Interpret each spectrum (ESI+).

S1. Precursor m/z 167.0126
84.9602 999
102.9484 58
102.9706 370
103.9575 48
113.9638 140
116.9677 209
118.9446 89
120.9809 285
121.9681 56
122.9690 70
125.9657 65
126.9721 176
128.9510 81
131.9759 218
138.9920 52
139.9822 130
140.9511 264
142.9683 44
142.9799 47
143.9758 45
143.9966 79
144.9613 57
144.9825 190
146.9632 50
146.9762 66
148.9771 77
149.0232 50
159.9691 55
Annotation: Reads as inorganic or metal-containing ion. Estimated probability 0.80. tR 11.3 min.

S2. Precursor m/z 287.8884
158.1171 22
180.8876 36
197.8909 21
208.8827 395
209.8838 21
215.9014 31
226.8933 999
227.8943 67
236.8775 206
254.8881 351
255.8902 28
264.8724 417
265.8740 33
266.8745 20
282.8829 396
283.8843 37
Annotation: Reads as inorganic or metal-containing ion. Estimated probability 0.80. tR 11.3 min.

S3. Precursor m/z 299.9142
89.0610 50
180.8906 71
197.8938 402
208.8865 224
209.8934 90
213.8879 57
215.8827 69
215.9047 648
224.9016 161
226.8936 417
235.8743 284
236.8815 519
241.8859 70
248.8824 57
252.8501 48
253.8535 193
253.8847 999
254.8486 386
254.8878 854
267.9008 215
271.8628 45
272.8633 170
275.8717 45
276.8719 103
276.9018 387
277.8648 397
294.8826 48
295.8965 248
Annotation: Reads as inorganic or metal-containing ion. Estimated probability 0.80. tR 11.4 min.

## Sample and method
Sample origin: Homo sapiens
Mass spectrometer: Q Exactive
Preparation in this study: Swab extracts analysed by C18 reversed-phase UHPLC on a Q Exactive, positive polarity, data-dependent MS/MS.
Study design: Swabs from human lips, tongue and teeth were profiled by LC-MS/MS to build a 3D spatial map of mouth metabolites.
Material: mouth swab
Method: C18 RP-UHPLC, Q Exactive, positive mode
Title: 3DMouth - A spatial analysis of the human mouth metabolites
Tags: Human, Swab, Mouth, Teeth
